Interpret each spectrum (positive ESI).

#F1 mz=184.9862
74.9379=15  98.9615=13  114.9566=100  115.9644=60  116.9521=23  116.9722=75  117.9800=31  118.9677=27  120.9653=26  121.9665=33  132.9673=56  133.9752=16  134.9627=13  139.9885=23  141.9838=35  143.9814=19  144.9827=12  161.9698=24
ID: Likely inorganic or metal-containing ion. RT = 381 s

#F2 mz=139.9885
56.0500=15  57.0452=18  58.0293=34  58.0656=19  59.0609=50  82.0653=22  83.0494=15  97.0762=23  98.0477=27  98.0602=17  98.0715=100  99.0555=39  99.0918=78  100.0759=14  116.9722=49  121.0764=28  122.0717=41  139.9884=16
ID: No formula scored well. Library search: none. RT = 382 s

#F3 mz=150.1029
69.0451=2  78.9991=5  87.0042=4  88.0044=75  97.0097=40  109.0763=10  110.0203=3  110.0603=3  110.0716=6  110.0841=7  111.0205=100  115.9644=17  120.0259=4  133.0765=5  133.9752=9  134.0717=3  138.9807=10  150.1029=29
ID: Ion formula probably C8H12N3+. Possibly formed in the source. Much of the strong signal is not assigned to this ion. RT = 382 s

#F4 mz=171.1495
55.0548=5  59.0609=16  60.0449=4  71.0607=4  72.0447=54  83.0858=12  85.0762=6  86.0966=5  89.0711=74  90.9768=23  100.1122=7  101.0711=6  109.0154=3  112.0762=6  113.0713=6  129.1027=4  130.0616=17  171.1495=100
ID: Likely formula C9H18N2O ([M+H]+, ion C9H19N2O+). RT = 382 s.
Structure candidates for C9H18N2O [M+H]+, most likely first: 3-Cyclohexyl-1,1-dimethylurea, CN(C)C(=O)NC1CCCCC1: 43%; not listed: 57%
Peak formulas, by exact mass: m/z 55.0548 C4H7+; m/z 59.0609 C2H7N2+; m/z 60.0449 C2H6NO+; m/z 71.0607 C3H7N2+; m/z 72.0447 C3H6NO+ (C6H13N lost); m/z 83.0858 C6H11+ (C3H8N2O lost); m/z 85.0762 C4H9N2+ (C5H10O lost); m/z 86.0966 C5H12N+ (C4H7NO lost); m/z 89.0711 C3H9N2O+ (C6H10 lost); m/z 100.1122 C6H14N+ (C3H5NO lost); m/z 101.0711 C4H9N2O+ (C5H10 lost); m/z 112.0762 C6H10NO+ (C3H9N lost); m/z 113.0713 C5H9N2O+ (C4H10 lost); m/z 129.1027 C6H13N2O+ (C3H6 lost); m/z 171.1495 precursor

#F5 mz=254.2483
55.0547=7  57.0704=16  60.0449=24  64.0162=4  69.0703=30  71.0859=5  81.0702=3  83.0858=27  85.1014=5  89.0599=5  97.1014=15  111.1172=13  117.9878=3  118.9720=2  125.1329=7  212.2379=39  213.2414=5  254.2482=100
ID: Likely formula C16H31NO ([M+H]+, ion C16H32NO+). RT = 383 s.
Peak formulas, by exact mass: m/z 55.0547 C4H7+; m/z 57.0704 C4H9+; m/z 60.0449 C2H6NO+; m/z 69.0703 C5H9+; m/z 71.0859 C5H11+; m/z 81.0702 C6H9+; m/z 83.0858 C6H11+; m/z 85.1014 C6H13+; m/z 97.1014 C7H13+; m/z 111.1172 C8H15+; m/z 125.1329 C9H17+; m/z 212.2379 C14H30N+ (C2H2O lost); m/z 254.2482 precursor

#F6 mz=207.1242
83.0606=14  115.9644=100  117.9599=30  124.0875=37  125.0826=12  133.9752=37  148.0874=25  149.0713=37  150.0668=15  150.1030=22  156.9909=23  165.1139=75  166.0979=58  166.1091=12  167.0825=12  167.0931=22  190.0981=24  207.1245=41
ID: Composition C10H15N4O+; not identified further. Another ion of the same compound would help confirm this. RT = 383 s.
Peak formulas, by exact mass: m/z 83.0606 C4H7N2+; m/z 124.0875 C6H10N3+ (C4H5NO lost); m/z 125.0826 C5H9N4+ (C5H6O lost); m/z 148.0874 C8H10N3+ (C2H5NO lost); m/z 149.0713 C8H9N2O+ (C2H6N2 lost); m/z 150.0668 C7H8N3O+ (C3H7N lost); m/z 150.1030 C8H12N3+ (C2H3NO lost); m/z 165.1139 C8H13N4+ (C2H2O lost); m/z 166.0979 C8H12N3O+ (C2H3N lost); m/z 167.0931 C7H11N4O+ (C3H4 lost); m/z 190.0981 C10H12N3O+ (NH3 lost); m/z 207.1245 precursor

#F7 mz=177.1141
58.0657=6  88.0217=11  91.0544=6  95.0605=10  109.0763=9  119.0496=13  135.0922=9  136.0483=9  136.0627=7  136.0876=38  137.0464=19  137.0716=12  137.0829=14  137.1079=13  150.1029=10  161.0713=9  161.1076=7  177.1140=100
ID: Ion formula probably C9H13N4+. This scan alone may not settle the call. RT = 384 s.
Peak formulas, by exact mass: m/z 58.0657 C3H8N+; m/z 91.0544 C7H7+ (C2H6N4 lost); m/z 95.0605 C5H7N2+ (C4H6N2 lost); m/z 109.0763 C6H9N2+ (C3H4N2 lost); m/z 135.0922 C8H11N2+ (CH2N2 lost); m/z 136.0876 C7H10N3+ (C2H3N lost); m/z 137.0829 C6H9N4+ (C3H4 lost); m/z 137.1079 C8H13N2+ (CN2 lost); m/z 150.1029 C8H12N3+ (HCN lost); m/z 177.1140 precursor

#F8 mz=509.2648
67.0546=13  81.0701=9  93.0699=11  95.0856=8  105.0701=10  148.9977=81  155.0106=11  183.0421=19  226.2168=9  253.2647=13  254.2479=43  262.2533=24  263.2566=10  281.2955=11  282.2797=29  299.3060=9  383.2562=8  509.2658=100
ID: Ion formula probably C25H43NaO7P+. Another ion of the same compound would help confirm this. RT = 384 s.
Peak formulas, by exact mass: m/z 67.0546 C5H7+; m/z 81.0701 C6H9+; m/z 93.0699 C7H9+; m/z 95.0856 C7H11+; m/z 105.0701 C8H9+; m/z 148.9977 C2H7NaO4P+; m/z 509.2658 precursor

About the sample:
Species: Mus musculus
Instrument: Q Exactive
Study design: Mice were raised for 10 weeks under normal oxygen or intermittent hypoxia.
Sample metadata: material: aorta
Dataset: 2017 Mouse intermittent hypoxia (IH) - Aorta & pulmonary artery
